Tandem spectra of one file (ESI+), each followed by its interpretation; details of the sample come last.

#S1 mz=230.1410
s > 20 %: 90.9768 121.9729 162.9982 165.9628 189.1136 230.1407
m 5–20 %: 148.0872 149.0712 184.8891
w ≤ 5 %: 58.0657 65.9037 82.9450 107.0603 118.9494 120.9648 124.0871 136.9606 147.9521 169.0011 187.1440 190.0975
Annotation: Tentative composition C12H16N5+. This spectrum alone may not be enough to confirm it. RT = 20.5 min

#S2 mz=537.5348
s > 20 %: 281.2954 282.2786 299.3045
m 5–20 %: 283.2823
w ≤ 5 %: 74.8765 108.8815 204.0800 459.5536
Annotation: Tentatively N-[2-(hexadecanoylamino)ethyl]hexadecanamide, CCCCCCCCCCCCCCCC(=O)NCCNC(=O)CCCCCCCCCCCCCCC or a related isomer (C34H68N2O2, [M+H]+). Class: Fatty Acyls. (p = 0.68). RT = 20.5 min.
Assigned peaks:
299.3045 C18H39N2O+
282.2786 C18H36NO+
281.2954 C18H37N2+
Ranked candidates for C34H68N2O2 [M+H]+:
N-[2-(hexadecanoylamino)ethyl]hexadecanamide, CCCCCCCCCCCCCCCC(=O)NCCNC(=O)CCCCCCCCCCCCCCC (0.68)
other (0.32)

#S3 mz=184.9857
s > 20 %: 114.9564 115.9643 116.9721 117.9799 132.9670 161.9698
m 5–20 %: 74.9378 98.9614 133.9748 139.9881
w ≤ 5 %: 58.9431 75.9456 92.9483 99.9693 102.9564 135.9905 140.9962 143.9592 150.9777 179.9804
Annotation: Reads as inorganic or metal-containing ion. (p = 0.80). RT = 20.3 min

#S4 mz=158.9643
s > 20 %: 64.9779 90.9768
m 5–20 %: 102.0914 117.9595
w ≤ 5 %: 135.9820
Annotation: Reads as inorganic or metal-containing ion. (p = 0.80). RT = 20.4 min

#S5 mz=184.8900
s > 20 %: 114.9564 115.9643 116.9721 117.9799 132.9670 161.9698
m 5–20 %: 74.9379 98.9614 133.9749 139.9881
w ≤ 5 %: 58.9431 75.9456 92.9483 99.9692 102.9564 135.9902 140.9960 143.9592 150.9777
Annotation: Reads as inorganic or metal-containing ion. (p = 0.80). RT = 20.5 min

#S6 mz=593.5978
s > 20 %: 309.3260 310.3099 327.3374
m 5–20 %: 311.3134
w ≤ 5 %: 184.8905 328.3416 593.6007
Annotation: Likely CCCCCCCCCCCCCCCCCC(=O)NCCNC(=O)CCCCCCCCCCCCCCCCC or a close isomer (C38H76N2O2, [M+H]+). Class: Fatty Acyls. (p = 0.75). RT = 20.3 min.
Assigned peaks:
593.6007 precursor
327.3374 C20H43N2O+
310.3099 C20H40NO+
309.3260 C20H41N2+
Ranked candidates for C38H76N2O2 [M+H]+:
CCCCCCCCCCCCCCCCCC(=O)NCCNC(=O)CCCCCCCCCCCCCCCCC (0.75)
other (0.25)

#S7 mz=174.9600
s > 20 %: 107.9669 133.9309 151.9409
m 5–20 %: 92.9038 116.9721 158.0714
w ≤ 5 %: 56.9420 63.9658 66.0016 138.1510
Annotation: Reads as inorganic or metal-containing ion. (p = 0.80). RT = 20.5 min

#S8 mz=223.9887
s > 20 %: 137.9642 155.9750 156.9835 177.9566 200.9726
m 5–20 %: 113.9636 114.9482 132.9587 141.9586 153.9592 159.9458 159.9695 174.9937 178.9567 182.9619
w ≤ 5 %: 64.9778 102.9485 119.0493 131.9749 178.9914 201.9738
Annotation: Reads as inorganic or metal-containing ion. (p = 0.80). RT = 20.4 min

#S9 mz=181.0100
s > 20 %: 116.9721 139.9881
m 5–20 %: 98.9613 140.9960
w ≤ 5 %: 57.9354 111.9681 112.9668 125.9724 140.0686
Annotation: Reads as inorganic or metal-containing ion. (p = 0.80). RT = 20.3 min

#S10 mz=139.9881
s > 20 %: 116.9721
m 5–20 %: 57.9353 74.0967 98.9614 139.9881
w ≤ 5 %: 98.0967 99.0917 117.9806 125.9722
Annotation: Reads as nickel adduct ion (NiC4H6N2+). (p = 0.60). RT = 20.6 min

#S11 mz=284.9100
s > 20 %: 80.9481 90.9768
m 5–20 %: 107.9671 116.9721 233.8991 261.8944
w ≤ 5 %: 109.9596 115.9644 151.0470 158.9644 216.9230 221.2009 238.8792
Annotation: Reads as inorganic or metal-containing ion. (p = 0.80). RT = 20.5 min

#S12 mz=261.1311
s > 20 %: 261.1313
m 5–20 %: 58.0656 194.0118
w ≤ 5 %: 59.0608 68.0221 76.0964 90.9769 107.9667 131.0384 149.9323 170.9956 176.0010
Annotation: Not annotated. RT = 20.3 min

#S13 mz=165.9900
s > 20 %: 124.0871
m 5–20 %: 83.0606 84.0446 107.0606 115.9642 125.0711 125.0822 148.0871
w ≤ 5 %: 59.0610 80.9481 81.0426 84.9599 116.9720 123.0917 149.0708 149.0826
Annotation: Not annotated. RT = 20.3 min

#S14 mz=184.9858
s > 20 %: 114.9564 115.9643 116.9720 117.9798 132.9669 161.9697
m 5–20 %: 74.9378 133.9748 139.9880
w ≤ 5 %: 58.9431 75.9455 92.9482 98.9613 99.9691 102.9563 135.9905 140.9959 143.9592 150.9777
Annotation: Reads as inorganic or metal-containing ion. (p = 0.80). RT = 20.5 min

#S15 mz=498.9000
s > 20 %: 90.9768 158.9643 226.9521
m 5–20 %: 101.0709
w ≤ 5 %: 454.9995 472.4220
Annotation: Reads as salt cluster ion (C7H3O10F6Na6+). (p = 0.96). RT = 20.4 min

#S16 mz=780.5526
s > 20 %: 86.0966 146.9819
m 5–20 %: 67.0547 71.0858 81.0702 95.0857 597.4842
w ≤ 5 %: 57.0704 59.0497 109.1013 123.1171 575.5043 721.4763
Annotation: C42H80NNaO8P+; most likely C42H80NO8P as [M+Na]+. No structure assigned. (p = 0.88). RT = 20.3 min.
Assigned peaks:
146.9819 C2H5NaO4P+
109.1013 C8H13+
95.0857 C7H11+
86.0966 C5H12N+
81.0702 C6H9+
71.0858 C5H11+
67.0547 C5H7+
57.0704 C4H9+

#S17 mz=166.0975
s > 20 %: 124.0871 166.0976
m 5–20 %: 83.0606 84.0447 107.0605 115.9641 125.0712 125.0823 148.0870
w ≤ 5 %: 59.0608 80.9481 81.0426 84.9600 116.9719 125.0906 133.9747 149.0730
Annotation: C8H12N3O+; most likely C8H11N3O as [M+H]+. No structure assigned. (p = 0.88). RT = 20.5 min.
Assigned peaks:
166.0976 precursor
148.0870 C8H10N3+ (loss of H2O)
125.0712 C6H9N2O+ (loss of C2H3N)
124.0871 C6H10N3+ (loss of C2H2O)
107.0605 C6H7N2+ (loss of C2H5NO)
84.0447 C4H6NO+ (loss of C4H6N2)
83.0606 C4H7N2+ (loss of C4H5NO)
Ranked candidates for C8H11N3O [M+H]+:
N-(2,5-dimethylpyrimidin-4-yl)acetamide, CC(=O)Nc1nc(C)ncc1C (in silico) (0.09)
CC(=O)Nc1cnc(C)nc1C (in silico) (0.04)
CC(=O)Nc1nc(C)cnc1C (in silico) (0.04)
other (0.83)

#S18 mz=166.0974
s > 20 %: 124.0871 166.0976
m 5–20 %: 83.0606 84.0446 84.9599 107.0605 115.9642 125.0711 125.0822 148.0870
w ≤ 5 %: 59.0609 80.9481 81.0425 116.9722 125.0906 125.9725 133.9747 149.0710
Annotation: C8H12N3O+; most likely C8H11N3O as [M+H]+. No structure assigned. (p = 0.87). RT = 20.3 min.
Assigned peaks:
166.0976 precursor
148.0870 C8H10N3+ (loss of H2O)
125.0711 C6H9N2O+ (loss of C2H3N)
124.0871 C6H10N3+ (loss of C2H2O)
107.0605 C6H7N2+ (loss of C2H5NO)
84.0446 C4H6NO+ (loss of C4H6N2)
83.0606 C4H7N2+ (loss of C4H5NO)
Ranked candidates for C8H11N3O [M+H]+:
N-(2,5-dimethylpyrimidin-4-yl)acetamide, CC(=O)Nc1nc(C)ncc1C (in silico) (0.09)
CC(=O)Nc1cnc(C)nc1C (in silico) (0.04)
CC(=O)Nc1nc(C)cnc1C (in silico) (0.04)
other (0.83)

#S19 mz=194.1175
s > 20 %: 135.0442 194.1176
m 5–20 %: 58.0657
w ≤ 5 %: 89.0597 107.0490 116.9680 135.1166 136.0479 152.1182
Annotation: Tentatively (4-carboxyphenyl)methyl-trimethylazanium, C[N+](C)(C)Cc1ccc(C(=O)O)cc1 (C11H16NO2, [M]+). (p = 0.57). RT = 20.5 min.
Assigned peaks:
194.1176 precursor
135.0442 C8H7O2+ (loss of C3H9N)
58.0657 C3H8N+ (loss of C8H8O2)
Ranked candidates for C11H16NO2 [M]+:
(4-carboxyphenyl)methyl-trimethylazanium, C[N+](C)(C)Cc1ccc(C(=O)O)cc1 (0.57)
(3-carboxyphenyl)methyl-trimethylazanium, C[N+](C)(C)Cc1cccc(C(=O)O)c1 (0.06)
other (0.37)

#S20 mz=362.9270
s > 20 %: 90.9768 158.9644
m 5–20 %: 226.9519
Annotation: Reads as salt cluster ion (C5H5O10Na6+). (p = 0.94). RT = 20.4 min

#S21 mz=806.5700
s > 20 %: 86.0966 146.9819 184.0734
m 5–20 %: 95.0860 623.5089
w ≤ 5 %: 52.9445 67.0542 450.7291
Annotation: Tentative composition C44H82NNaO8P+. Class: Glycerophospholipids. (p = 0.60). RT = 20.4 min.
Assigned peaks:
146.9819 C2H5NaO4P+
95.0860 C7H11+
86.0966 C5H12N+

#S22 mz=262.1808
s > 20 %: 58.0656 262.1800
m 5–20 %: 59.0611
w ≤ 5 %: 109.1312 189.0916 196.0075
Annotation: Tentative composition C16H24NO2+. (p = 0.68). RT = 20.4 min.
Assigned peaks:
262.1800 precursor
189.0916 C12H13O2+ (loss of C4H11N)
58.0656 C3H8N+

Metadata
Instrument: Q-Exactive plus
Run details: run type: standard; method: MS1 resolution 17K, TOP4; dose: 0.0001 relative concentration; material: NIST standard mixture
Project: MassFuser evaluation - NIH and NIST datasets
